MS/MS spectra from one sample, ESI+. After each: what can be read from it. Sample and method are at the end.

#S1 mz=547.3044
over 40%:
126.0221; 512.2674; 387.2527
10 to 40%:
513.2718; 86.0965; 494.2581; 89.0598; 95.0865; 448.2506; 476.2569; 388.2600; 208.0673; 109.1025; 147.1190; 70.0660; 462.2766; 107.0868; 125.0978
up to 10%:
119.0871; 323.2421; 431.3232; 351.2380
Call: Best ion formula, uncertain: C26H47N2O8S+. This ion alone may not settle the call. Retention time: 205 s.
Fragment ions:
70.0660 = C4H8N+
86.0965 = C5H12N+
89.0598 = C4H9O2+
95.0865 = C7H11+
126.0221 = C2H8NO3S+
147.1190 = C8H19S+
208.0673 = C10H12N2OS+•
387.2527 = C24H35O4+
388.2600 = C24H36O4+•
448.2506 = C25H38NO4S+
476.2569 = C22H40N2O7S+•
494.2581 = C26H40NO6S+
512.2674 = C26H42NO7S+

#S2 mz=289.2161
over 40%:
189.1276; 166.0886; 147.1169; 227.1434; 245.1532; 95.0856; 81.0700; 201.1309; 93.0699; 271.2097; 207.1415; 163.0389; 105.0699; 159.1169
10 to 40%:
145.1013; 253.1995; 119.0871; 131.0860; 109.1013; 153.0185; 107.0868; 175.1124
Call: The ion is C19H29O2+. A better scan would help confirm this. Retention time: 203 s.
Fragment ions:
81.0700 = C6H9+
93.0699 = C7H9+
95.0856 = C7H11+
105.0699 = C8H9+
109.1013 = C8H13+
131.0860 = C10H11+
145.1013 = C11H13+
147.1169 = C11H15+
159.1169 = C12H15+
175.1124 = C12H15O+
189.1276 = C13H17O+
227.1434 = C16H19O+
245.1532 = C16H21O2+

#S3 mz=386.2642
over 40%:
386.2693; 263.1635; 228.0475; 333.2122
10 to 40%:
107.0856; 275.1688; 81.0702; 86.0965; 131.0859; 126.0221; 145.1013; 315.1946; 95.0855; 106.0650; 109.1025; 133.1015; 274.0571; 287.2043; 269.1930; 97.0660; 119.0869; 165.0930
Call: Small ions: 145.1013 C11H13+, 133.1015 C10H13+, 131.0859 C10H11+, 107.0856 C8H11+, 106.0650 C7H8N+, 97.0660 C6H9O+, 95.0855 C7H11+, 86.0965 C5H12N+, 81.0702 C6H9+. Possible markers: 86.0965 (leucine or isoleucine immonium). Retention time: 204 s.

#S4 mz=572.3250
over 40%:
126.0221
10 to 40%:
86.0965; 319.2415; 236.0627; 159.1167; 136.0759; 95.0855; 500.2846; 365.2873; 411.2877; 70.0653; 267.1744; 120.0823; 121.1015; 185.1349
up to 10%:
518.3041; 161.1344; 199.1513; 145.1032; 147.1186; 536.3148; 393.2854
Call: Ion C29H50NO8S+, likely [M+H]+ of C29H49NO8S; structure open. Class: Steroids and steroid derivatives. Retention time: 210 s.
Fragment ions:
70.0653 = C4H8N+
86.0965 = C5H12N+
95.0855 = C7H11+
121.1015 = C9H13+
126.0221 = C2H8NO3S+
136.0759 = C8H10NO+
159.1167 = C12H15+
185.1349 = C11H21S+
199.1513 = C12H23S+
267.1744 = C19H23O+
411.2877 = C27H39O3+
500.2846 = C29H42NO4S+

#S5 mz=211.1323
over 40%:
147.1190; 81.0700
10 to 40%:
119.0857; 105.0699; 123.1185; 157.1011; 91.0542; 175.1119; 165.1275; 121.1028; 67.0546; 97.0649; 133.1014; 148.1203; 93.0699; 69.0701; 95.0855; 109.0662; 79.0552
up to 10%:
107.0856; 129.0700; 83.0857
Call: The ion is C12H19O3+. Retention time: 214 s.
Fragment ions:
67.0546 = C5H7+
69.0701 = C5H9+
79.0552 = C6H7+
81.0700 = C6H9+
83.0857 = C6H11+
91.0542 = C7H7+
93.0699 = C7H9+
95.0855 = C7H11+
97.0649 = C6H9O+
105.0699 = C8H9+
107.0856 = C8H11+
119.0857 = C9H11+
129.0700 = C10H9+
133.1014 = C10H13+
157.1011 = C12H13+
165.1275 = C11H17O+
175.1119 = C12H15O+

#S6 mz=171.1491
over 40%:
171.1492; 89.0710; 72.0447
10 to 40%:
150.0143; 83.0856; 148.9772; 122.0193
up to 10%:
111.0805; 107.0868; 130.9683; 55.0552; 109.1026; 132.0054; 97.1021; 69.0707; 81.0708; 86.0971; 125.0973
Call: Tentatively 3-Cyclohexyl-1,1-dimethylurea, CN(C)C(=O)NC1CCCCC1 (C9H18N2O, [M+H]+). Retention time: 216 s.
Fragment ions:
55.0552 = C4H7+
69.0707 = C5H9+
72.0447 = C3H6NO+
81.0708 = C6H9+
83.0856 = C6H11+
86.0971 = C5H12N+
89.0710 = C3H9N2O+
97.1021 = C7H13+
107.0868 = C8H11+
111.0805 = C7H11O+
125.0973 = C8H13O+
171.1492 = C9H19N2O+ (precursor)
Ranked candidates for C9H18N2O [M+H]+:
3-Cyclohexyl-1,1-dimethylurea, CN(C)C(=O)NC1CCCCC1 (0.62)
something else (0.38)

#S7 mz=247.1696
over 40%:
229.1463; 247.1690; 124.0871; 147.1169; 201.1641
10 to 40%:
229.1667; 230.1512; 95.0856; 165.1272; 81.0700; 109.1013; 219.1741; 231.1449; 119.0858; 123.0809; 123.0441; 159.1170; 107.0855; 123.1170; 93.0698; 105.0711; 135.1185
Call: The ion is C16H23O2+. Retention time: 214 s.
Fragment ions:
81.0700 = C6H9+
93.0698 = C7H9+
95.0856 = C7H11+
105.0711 = C8H9+
107.0855 = C8H11+
109.1013 = C8H13+
119.0858 = C9H11+
123.0441 = C7H7O2+
123.0809 = C8H11O+
123.1170 = C9H15+
147.1169 = C11H15+
159.1170 = C12H15+
165.1272 = C11H17O+
201.1641 = C15H21+
219.1741 = C15H23O+
247.1690 = C16H23O2+ (precursor)

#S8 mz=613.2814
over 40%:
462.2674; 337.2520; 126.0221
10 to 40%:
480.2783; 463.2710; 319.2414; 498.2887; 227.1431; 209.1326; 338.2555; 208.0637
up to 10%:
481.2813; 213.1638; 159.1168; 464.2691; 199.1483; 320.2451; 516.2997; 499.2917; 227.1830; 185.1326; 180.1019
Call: Tentatively 3-Sulfocholyltaurine, CC(CCC(=O)NCCS(=O)(=O)O)C1CCC2C3C(O)CC4CC(OS(=O)(=O)O)CCC4(C)C3CC(O)C12C or a related isomer (C26H45NO10S2, [M+NH4]+). Class: Steroids and steroid derivatives. Retention time: 216 s.
Fragment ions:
126.0221 = C2H8NO3S+
159.1168 = C12H15+
180.1019 = C10H14NO2+
185.1326 = C14H17+
199.1483 = C15H19+
208.0637 = C7H14NO4S+
213.1638 = C16H21+
227.1431 = C16H19O+
227.1830 = C14H27S+
498.2887 = C23H48NO6S2+
516.2997 = C26H46NO7S+
Ranked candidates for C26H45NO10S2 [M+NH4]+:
3-Sulfocholyltaurine, CC(CCC(=O)NCCS(=O)(=O)O)C1CCC2C3C(O)CC4CC(OS(=O)(=O)O)CCC4(C)C3CC(O)C12C (0.28)
CC(CCC(=O)NCCS(=O)(=O)O)C1CCC2C3C(OS(=O)(=O)O)CC4CC(O)CCC4(C)C3CC(O)C12C (0.14)
CC(CCC(=O)NCCS(=O)(=O)O)C1CCC2C3C(O)CC4CC(O)CCC4(C)C3CC(OS(=O)(=O)O)C12C (in silico) (0.03)
something else (0.55)

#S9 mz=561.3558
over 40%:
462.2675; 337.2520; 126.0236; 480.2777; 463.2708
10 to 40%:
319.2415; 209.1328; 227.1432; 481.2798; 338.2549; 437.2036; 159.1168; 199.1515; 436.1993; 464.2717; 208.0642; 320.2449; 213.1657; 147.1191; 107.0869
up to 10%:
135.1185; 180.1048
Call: Ion C28H53N2O7S+, likely [M+NH4]+ of C28H49NO7S; structure open. Retention time: 215 s.
Fragment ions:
126.0236 = C5H6N2S+•
147.1191 = C8H19S+
159.1168 = C12H15+
180.1048 = C7H18NO2S+
199.1515 = C12H23S+
208.0642 = C7H14NO4S+
213.1657 = C13H25S+
227.1432 = C16H19O+
319.2415 = C16H35N2O2S+
337.2520 = C16H37N2O3S+
462.2675 = C26H40NO4S+
480.2777 = C26H42NO5S+

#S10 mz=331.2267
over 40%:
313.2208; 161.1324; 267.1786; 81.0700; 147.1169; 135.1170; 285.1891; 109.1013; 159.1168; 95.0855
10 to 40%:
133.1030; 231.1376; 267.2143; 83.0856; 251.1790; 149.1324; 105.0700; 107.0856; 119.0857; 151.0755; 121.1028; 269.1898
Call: Small ions: 161.1324 C12H17+, 159.1168 C12H15+, 149.1324 C11H17+, 147.1169 C11H15+, 135.1170 C10H15+, 119.0857 C9H11+, 109.1013 C8H13+, 107.0856 C8H11+, 105.0700 C8H9+, 95.0855 C7H11+, 83.0856 C6H11+, 81.0700 C6H9+. Retention time: 216 s.

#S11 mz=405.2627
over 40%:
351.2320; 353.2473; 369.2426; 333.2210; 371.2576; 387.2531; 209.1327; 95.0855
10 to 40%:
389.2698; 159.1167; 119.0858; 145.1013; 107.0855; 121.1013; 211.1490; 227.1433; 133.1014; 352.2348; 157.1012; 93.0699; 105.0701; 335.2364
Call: Neutral losses: H2O to 387.2531, 2 H2O to 369.2426, 3 H2O to 351.2320. Small ions: 159.1167 C12H15+, 157.1012 C12H13+, 145.1013 C11H13+, 133.1014 C10H13+, 121.1013 C9H13+, 119.0858 C9H11+, 107.0855 C8H11+, 105.0701 C8H9+, 95.0855 C7H11+, 93.0699 C7H9+. Retention time: 212 s.

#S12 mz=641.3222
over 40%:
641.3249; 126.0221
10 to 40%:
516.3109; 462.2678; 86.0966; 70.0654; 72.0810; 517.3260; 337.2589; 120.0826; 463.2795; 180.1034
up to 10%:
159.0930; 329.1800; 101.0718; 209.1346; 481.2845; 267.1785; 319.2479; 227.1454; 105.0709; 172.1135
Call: Small ions: 105.0709 C8H9+, 101.0718 C4H9N2O+, 86.0966 C5H12N+, 72.0810 C4H10N+, 70.0654 C4H8N+. Possible markers: 86.0966 (leucine or isoleucine immonium), 70.0654 (proline immonium). Retention time: 207 s.

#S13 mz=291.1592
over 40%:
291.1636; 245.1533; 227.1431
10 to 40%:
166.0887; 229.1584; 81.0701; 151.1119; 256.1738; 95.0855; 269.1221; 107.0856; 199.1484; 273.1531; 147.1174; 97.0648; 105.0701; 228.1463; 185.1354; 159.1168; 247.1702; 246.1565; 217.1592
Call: Neutral losses: CO2 to 247.1702, CH2O2 to 245.1533, CH2O2 + H2O to 227.1431, C5H8O4 to 159.1168. Small ions: 159.1168 C12H15+, 147.1174 C11H15+, 107.0856 C8H11+, 105.0701 C8H9+, 95.0855 C7H11+, 81.0701 C6H9+. Retention time: 206 s.

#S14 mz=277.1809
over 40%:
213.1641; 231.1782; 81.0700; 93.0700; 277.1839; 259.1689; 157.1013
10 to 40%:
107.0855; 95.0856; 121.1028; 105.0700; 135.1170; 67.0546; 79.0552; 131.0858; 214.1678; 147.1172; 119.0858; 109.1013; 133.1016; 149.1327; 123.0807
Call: Ion C17H25O3+, likely [M+H]+ of C17H24O3; structure open. A better scan would help confirm this. Retention time: 215 s.
Fragment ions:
67.0546 = C5H7+
79.0552 = C6H7+
81.0700 = C6H9+
93.0700 = C7H9+
95.0856 = C7H11+
105.0700 = C8H9+
107.0855 = C8H11+
109.1013 = C8H13+
119.0858 = C9H11+
123.0807 = C8H11O+
131.0858 = C10H11+
133.1016 = C10H13+
135.1170 = C10H15+
147.1172 = C11H15+
149.1327 = C11H17+
157.1013 = C12H13+
213.1641 = C16H21+
259.1689 = C17H23O2+

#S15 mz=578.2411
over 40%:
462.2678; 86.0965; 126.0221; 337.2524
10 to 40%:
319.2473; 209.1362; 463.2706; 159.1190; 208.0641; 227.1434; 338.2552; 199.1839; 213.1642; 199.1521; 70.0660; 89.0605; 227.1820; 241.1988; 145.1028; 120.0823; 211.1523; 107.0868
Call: Tentatively 3-Sulfocholyltaurine, CC(CCC(=O)NCCS(=O)(=O)O)C1CCC2C3C(O)CC4CC(OS(=O)(=O)O)CCC4(C)C3CC(O)C12C or a related isomer (C26H45NO10S2, [M+H-H2O]+). Class: Steroids and steroid derivatives. Retention time: 203 s.
Fragment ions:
70.0660 = C4H8N+
86.0965 = C5H12N+
89.0605 = C4H9O2+
107.0868 = C8H11+
126.0221 = C2H8NO3S+
199.1521 = C12H23S+
208.0641 = C7H14NO4S+
209.1362 = C13H21S+
211.1523 = C13H23S+
213.1642 = C16H21+
227.1434 = C16H19O+
227.1820 = C14H27S+
241.1988 = C15H29S+
337.2524 = C24H33O+
Ranked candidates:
3-Sulfocholyltaurine, CC(CCC(=O)NCCS(=O)(=O)O)C1CCC2C3C(O)CC4CC(OS(=O)(=O)O)CCC4(C)C3CC(O)C12C as [M+H-H2O]+ (0.20)
CC(CCC(=O)NCCS(=O)(=O)O)C1CCC2C3C(OS(=O)(=O)O)CC4CC(O)CCC4(C)C3CC(O)C12C as [M+H-H2O]+ (0.07)
CC(CCC(=O)NCCS(=O)(=O)O)C1CCC2C3C(O)C=C4CC(OS(=O)(=O)O)CCC4(C)C3CCC12C as [M+H]+ (0.06)
something else (0.67)

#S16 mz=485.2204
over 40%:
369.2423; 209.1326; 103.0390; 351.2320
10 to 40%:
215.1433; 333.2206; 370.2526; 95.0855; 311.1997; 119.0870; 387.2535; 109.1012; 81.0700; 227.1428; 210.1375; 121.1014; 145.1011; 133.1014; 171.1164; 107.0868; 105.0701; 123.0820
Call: Small ions: 145.1011 C11H13+, 133.1014 C10H13+, 121.1014 C9H13+, 109.1012 C8H13+, 107.0868 C8H11+, 105.0701 C8H9+, 103.0390 C4H7O3+, 95.0855 C7H11+, 81.0700 C6H9+. Retention time: 212 s.

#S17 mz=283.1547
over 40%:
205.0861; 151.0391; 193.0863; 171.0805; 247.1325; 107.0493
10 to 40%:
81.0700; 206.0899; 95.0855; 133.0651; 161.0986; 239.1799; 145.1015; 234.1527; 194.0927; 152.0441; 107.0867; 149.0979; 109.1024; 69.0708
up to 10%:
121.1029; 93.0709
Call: Ion C15H23O5+, likely [M+H]+ of C15H22O5; structure open. Retention time: 204 s.
Fragment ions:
69.0708 = C5H9+
81.0700 = C6H9+
93.0709 = C7H9+
95.0855 = C7H11+
107.0493 = C7H7O+
107.0867 = C8H11+
109.1024 = C8H13+
133.0651 = C9H9O+
145.1015 = C11H13+
151.0391 = C8H7O3+
171.0805 = C12H11O+
193.0863 = C11H13O3+
194.0927 = C11H14O3+•
205.0861 = C12H13O3+
247.1325 = C15H19O3+

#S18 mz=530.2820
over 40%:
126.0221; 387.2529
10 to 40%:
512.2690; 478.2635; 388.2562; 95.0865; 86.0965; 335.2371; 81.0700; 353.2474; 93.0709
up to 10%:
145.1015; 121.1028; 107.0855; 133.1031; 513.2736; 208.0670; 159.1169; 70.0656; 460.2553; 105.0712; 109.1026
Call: Best ion formula, uncertain: C26H44NO8S+. Retention time: 206 s.
Fragment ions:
70.0656 = C4H8N+
81.0700 = C6H9+
86.0965 = C5H12N+
93.0709 = C7H9+
95.0865 = C7H11+
107.0855 = C8H11+
126.0221 = C2H8NO3S+
145.1015 = C11H13+
159.1169 = C12H15+
335.2371 = C24H31O+
353.2474 = C24H33O2+
387.2529 = C24H35O4+
512.2690 = C26H42NO7S+

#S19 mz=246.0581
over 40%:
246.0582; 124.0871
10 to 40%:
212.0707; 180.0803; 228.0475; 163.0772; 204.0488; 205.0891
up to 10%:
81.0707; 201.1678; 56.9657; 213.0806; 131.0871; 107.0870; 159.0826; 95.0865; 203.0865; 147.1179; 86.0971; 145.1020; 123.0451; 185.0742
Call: Best ion formula, uncertain: C13H12NO2S+. Retention time: 209 s.

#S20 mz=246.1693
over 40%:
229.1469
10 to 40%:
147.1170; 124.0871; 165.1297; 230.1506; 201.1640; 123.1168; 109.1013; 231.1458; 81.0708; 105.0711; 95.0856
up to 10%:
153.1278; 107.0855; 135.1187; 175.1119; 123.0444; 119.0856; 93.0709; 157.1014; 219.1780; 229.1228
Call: The ion is C12H24NO4+. Retention time: 214 s.

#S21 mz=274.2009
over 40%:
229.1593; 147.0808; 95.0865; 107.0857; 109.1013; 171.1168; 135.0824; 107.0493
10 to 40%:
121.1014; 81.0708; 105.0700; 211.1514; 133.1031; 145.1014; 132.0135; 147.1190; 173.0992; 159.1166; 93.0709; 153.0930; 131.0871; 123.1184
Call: Ion C14H28NO4+, likely [M+NH4]+ of C14H24O4; structure open. A better scan would help confirm this. Retention time: 213 s.
Fragment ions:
81.0708 = C6H9+
93.0709 = C7H9+
95.0865 = C7H11+
105.0700 = C8H9+
107.0493 = C7H7O+
107.0857 = C8H11+
109.1013 = C8H13+
121.1014 = C9H13+
145.1014 = C11H13+
147.0808 = C10H11O+
159.1166 = C12H15+
171.1168 = C13H15+

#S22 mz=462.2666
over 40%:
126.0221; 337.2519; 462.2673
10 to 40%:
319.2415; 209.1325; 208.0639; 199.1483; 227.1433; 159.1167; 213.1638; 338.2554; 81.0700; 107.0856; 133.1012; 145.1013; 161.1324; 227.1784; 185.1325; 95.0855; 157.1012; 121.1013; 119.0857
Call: Best ion formula, uncertain: C26H40NO4S+. Retention time: 209 s.
Fragment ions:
81.0700 = C6H9+
95.0855 = C7H11+
107.0856 = C8H11+
119.0857 = C9H11+
121.1013 = C9H13+
126.0221 = C2H8NO3S+
133.1012 = C10H13+
145.1013 = C11H13+
157.1012 = C12H13+
159.1167 = C12H15+
161.1324 = C12H17+
185.1325 = C14H17+
199.1483 = C15H19+
208.0639 = C7H14NO4S+
209.1325 = C16H17+
213.1638 = C16H21+
227.1433 = C16H19O+
227.1784 = C17H23+
319.2415 = C24H31+
337.2519 = C24H33O+
462.2673 = C26H40NO4S+ (precursor)

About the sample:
Organism: Mus musculus
Acquired on: Q-Exactive
Preparation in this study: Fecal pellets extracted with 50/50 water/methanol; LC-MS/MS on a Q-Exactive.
Sample: dose: 4 weeks; medium: high-fat diet; extract: 50/50 water/methanol; latitude and longitude as deposited: 32.84 N, 117.26 W; setting: In chamber; treatment: intermittent hypoxia (IHH); material: feces; cage: 9; time: collection 6; genotype: LDLR knockout
Data set: Mouse Fecal Metabolites
Accession: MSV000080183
